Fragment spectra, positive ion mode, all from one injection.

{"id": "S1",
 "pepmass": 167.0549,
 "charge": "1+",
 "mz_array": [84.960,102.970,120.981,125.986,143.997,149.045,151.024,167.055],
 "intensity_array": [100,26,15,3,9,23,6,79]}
Best ion formula, uncertain: C6H7N4O2+. A better scan would help confirm this. Some main peaks are unassigned, so the spectrum may be mixed. tR 142 s.

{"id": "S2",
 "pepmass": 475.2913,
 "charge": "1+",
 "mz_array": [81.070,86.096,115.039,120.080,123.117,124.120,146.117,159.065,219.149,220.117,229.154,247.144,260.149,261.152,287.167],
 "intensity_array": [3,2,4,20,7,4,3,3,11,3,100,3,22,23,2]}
Best ion formula, uncertain: C25H39N4O5+. A better scan would help confirm this. (p = 0.84). tR 159 s.
Peaks:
261.152 C19H19N+•
260.149 C12H22NO5+
229.154 C11H21N2O3+
219.149 C13H19N2O+
123.117 C9H15+
120.080 C8H10N+

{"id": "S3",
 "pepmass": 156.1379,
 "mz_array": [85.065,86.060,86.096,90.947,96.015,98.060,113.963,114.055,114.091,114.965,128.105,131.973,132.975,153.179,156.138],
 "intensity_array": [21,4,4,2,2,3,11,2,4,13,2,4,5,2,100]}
The ion is C9H18NO+. tR 190 s.

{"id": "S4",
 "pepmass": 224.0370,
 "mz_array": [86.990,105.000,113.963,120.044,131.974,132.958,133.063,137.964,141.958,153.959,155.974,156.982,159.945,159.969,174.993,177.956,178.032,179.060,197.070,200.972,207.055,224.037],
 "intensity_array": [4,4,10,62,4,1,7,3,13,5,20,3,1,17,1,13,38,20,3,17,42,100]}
Likely Dihydroaeruginoic acid, O=C(O)C1CSC(c2ccccc2O)=N1 (C10H9NO3S, [M+H]+). Class: Carboxylic acids and derivatives. (p = 0.88). tR 187 s.
Peaks:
224.037 C10H10NO3S+ precursor
178.032 C9H8NOS+
141.958 C4NO3S+
131.974 C3H2NO3S+
120.044 C7H6NO+
113.963 C3NO2S+
105.000 C3H5O2S+
86.990 C3H3OS+
Chance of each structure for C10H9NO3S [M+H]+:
Dihydroaeruginoic acid, O=C(O)C1CSC(c2ccccc2O)=N1: 0.88
none of these: 0.12

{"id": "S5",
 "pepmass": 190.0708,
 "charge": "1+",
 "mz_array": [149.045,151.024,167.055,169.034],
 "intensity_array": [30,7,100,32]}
Reads as siloxane background ion. (p = 0.95). tR 142 s.

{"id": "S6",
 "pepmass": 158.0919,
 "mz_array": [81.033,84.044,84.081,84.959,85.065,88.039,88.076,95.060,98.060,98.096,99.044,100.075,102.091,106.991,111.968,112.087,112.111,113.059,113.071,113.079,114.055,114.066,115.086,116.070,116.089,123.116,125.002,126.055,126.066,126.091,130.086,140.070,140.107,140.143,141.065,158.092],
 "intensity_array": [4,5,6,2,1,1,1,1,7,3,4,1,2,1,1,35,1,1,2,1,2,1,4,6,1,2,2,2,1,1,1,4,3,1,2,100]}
Likely formula C6H11N3O2 ([M+H]+, ion C6H12N3O2+). A better scan would help confirm this. (p = 0.72). tR 24 s.
Peaks:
158.092 C6H12N3O2+ precursor
141.065 C6H9N2O2+
116.070 C5H10NO2+
115.086 C5H11N2O+
114.055 C5H8NO2+
113.071 C5H9N2O+
112.087 C5H10N3+
102.091 C5H12NO+
99.044 C5H7O2+
98.060 C5H8NO+
84.081 C5H10N+
84.044 C4H6NO+
81.033 C5H5O+

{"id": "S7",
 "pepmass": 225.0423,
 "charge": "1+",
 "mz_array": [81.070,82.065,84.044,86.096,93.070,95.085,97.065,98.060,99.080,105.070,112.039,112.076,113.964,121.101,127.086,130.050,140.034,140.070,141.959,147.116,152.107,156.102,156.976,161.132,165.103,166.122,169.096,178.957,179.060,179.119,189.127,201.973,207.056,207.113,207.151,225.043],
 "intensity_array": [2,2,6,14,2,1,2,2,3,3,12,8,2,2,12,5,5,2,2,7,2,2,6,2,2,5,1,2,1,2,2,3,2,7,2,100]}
Low-mass fragments fit 112.039 C5H6NO2+, 105.070 C8H9+, 99.080 C6H11O+, 98.060 C5H8NO+, 97.065 C6H9O+, 93.070 C7H9+, 84.044 C4H6NO+, 82.065 C5H8N+, 81.070 C6H9+. Often a marker: 84.044 (glutamate or glutamine fragment); isomers are possible. Formula: undetermined. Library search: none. tR 156 s.

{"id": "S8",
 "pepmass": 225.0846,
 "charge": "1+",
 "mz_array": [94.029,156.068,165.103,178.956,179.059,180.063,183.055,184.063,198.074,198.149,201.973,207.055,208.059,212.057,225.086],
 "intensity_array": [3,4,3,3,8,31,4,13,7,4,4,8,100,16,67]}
The ion is C13H10N3O+. What was isolated is the M+1 isotope of that ion. tR 177 s.

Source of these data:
Organism: Homo sapiens
MS platform: Q Exactive
Study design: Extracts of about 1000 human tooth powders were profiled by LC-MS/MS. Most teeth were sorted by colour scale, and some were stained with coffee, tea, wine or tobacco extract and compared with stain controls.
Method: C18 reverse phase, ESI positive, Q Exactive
Clinical group: no disease reported
Material: tooth powder
Extract: methanol-water (1:1)
Study: phase2 1000 teeth
